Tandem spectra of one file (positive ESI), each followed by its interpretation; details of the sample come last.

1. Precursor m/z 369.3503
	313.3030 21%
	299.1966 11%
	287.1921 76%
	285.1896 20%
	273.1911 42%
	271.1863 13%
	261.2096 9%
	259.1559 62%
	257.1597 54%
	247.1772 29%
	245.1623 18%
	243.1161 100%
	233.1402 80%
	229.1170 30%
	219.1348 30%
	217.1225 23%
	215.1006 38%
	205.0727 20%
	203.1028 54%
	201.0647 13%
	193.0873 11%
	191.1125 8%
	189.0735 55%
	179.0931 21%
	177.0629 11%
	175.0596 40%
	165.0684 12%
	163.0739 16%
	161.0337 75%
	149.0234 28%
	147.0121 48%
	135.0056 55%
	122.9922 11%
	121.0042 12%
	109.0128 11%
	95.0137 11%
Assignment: Ion formula C27H45+; adduct and structure open. This scan alone may not settle the call. Much of the strong signal is not assigned to this ion. Elutes at 28.8 min.

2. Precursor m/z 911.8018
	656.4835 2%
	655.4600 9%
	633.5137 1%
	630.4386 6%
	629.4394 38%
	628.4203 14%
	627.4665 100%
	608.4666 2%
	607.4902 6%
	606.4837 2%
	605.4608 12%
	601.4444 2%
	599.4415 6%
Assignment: Ion formula C57H108NaO6+; adduct and structure open. This scan alone may not settle the call. Much of the strong signal is not assigned to this ion. Elutes at 29.1 min.

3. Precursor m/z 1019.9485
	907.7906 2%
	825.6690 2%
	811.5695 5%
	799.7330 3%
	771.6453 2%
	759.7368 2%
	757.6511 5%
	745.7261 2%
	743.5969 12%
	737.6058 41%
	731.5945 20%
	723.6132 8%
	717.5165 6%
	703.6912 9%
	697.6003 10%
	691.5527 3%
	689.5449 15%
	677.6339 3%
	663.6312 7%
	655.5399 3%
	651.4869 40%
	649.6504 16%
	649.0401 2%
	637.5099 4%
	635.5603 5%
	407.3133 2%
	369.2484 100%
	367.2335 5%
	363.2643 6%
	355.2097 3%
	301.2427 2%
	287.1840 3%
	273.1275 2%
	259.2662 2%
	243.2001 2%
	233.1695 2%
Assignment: Best ion formula, uncertain: C72H123O2+. This scan alone may not settle the call. Much of the strong signal is not assigned to this ion. Elutes at 29.0 min.

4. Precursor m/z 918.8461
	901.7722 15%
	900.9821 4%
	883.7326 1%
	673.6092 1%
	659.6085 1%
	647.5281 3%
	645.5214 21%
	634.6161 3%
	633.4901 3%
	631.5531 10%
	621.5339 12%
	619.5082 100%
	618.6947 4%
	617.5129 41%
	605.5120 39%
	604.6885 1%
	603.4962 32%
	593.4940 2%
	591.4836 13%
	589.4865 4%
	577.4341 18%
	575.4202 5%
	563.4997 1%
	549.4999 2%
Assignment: Best ion formula, uncertain: C58H112NO6+. Much of the strong signal is not assigned to this ion. Elutes at 28.9 min.

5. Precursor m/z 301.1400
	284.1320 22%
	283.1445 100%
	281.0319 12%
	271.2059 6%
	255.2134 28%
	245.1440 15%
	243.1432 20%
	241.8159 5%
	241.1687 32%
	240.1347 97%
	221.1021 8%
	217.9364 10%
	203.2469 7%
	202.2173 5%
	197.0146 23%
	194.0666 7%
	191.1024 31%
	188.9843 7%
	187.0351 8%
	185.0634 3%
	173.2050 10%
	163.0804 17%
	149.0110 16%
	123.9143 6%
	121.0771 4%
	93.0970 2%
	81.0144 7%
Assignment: Best ion formula, uncertain: C16H22NaO4+. This scan alone may not settle the call. Elutes at 28.7 min.

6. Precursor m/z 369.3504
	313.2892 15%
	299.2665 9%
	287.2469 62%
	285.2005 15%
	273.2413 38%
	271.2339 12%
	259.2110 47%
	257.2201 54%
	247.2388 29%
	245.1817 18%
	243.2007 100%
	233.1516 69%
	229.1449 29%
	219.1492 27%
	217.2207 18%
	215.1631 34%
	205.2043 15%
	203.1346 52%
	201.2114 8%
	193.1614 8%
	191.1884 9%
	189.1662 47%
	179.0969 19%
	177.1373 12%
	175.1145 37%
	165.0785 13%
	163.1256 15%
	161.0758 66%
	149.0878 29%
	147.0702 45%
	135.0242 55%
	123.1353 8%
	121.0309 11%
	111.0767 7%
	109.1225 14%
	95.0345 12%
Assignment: Best ion formula, uncertain: C27H45+. This scan alone may not settle the call. Much of the strong signal is not assigned to this ion. Elutes at 29.1 min.

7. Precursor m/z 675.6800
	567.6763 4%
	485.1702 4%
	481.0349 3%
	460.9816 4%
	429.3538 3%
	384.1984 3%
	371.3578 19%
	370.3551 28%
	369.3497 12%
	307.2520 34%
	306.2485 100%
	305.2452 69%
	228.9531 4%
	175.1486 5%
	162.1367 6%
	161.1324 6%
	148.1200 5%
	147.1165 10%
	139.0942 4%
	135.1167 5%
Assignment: Small ions: 161.1324 C12H17+, 147.1165 C11H15+. Formula: undetermined. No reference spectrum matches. Elutes at 29.1 min.

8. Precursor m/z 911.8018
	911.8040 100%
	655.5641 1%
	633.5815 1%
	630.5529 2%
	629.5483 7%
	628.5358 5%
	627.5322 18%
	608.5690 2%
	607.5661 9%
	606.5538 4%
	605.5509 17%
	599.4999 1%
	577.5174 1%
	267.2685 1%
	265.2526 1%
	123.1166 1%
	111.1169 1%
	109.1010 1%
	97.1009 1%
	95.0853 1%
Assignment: C57H108NaO6+; most likely C57H108O6 as [M+Na]+. No structure assigned. (p = 0.87). Elutes at 29.1 min.
Fragment ions: m/z 95.0853 C7H11+; m/z 97.1009 C7H13+; m/z 109.1010 C8H13+; m/z 265.2526 C18H33O+; m/z 267.2685 C18H35O+; m/z 599.4999 C37H68NaO4+; m/z 605.5509 C39H73O4+; m/z 607.5661 C39H75O4+; m/z 627.5322 C39H72NaO4+; m/z 633.5815 C41H77O4+; m/z 655.5641 C41H76NaO4+; m/z 911.8040 precursor

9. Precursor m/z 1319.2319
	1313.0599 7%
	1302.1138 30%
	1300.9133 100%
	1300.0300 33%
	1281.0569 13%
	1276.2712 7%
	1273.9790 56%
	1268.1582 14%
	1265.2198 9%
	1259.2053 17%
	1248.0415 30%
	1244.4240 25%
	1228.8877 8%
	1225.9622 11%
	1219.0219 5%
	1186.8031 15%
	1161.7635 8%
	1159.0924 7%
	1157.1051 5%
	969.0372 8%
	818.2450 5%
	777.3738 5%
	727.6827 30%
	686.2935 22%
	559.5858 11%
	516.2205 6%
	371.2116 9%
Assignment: Best ion formula, uncertain: C90H160NO4+. Another ion of the same compound would help confirm this. Much of the strong signal is not assigned to this ion. Elutes at 28.9 min.

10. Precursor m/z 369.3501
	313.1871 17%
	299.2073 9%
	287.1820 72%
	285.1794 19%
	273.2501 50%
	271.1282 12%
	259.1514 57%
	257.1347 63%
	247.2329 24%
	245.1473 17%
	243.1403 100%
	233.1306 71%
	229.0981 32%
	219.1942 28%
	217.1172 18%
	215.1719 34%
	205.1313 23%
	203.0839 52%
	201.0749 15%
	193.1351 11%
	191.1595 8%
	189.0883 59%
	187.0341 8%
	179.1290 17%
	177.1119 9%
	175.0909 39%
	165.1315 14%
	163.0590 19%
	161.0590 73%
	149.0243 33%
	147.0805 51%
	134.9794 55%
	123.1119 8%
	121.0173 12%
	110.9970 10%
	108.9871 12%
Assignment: Ion formula C27H45+; adduct and structure open. This scan alone may not settle the call. Much of the strong signal is not assigned to this ion. Elutes at 28.6 min.

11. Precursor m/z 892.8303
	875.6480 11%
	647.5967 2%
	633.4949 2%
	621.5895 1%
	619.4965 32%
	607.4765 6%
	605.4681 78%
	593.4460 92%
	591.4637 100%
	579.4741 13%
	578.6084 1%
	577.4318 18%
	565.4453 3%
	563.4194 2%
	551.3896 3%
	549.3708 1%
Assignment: Ion formula C56H110NO6+; adduct and structure open. This scan alone may not settle the call. Much of the strong signal is not assigned to this ion. Elutes at 28.8 min.

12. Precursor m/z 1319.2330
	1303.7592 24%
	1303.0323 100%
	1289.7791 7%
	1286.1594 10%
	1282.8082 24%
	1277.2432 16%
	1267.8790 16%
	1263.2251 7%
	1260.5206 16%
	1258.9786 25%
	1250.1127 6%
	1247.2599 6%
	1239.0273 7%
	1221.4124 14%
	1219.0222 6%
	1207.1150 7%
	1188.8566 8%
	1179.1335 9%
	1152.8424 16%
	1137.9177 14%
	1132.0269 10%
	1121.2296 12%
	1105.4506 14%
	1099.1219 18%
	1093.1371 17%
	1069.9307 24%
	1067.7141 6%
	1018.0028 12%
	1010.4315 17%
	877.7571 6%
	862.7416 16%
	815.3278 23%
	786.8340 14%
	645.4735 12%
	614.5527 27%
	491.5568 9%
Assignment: Best ion formula, uncertain: C90H160NO4+. Another ion of the same compound would help confirm this. Much of the strong signal is not assigned to this ion. Elutes at 29.0 min.

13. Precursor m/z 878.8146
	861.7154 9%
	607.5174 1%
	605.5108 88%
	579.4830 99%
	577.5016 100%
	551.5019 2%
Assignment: Best ion formula, uncertain: C55H108NO6+. Elutes at 28.7 min.

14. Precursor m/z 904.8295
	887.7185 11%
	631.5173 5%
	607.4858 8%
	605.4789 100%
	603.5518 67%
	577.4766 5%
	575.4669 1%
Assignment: Best ion formula, uncertain: C57H110NO6+. This scan alone may not settle the call. Much of the strong signal is not assigned to this ion. Elutes at 28.6 min.

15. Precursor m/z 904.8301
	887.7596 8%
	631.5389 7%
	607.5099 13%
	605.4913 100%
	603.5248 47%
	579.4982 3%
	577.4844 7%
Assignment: Ion formula C57H110NO6+; adduct and structure open. This scan alone may not settle the call. Much of the strong signal is not assigned to this ion. Elutes at 28.8 min.

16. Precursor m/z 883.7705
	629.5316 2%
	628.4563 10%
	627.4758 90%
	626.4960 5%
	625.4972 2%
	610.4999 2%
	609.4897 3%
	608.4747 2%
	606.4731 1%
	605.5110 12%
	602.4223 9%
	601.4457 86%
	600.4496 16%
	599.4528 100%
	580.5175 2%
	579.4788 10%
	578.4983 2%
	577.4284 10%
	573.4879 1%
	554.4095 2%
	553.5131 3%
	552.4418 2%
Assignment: Best ion formula, uncertain: C55H104NaO6+. This scan alone may not settle the call. Elutes at 28.7 min.

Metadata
Species: Homo sapiens
Instrument: LTQ Velos ETD
Method: LC-MS/MS lipidomics positive mode
Material: blood plasma
Clinical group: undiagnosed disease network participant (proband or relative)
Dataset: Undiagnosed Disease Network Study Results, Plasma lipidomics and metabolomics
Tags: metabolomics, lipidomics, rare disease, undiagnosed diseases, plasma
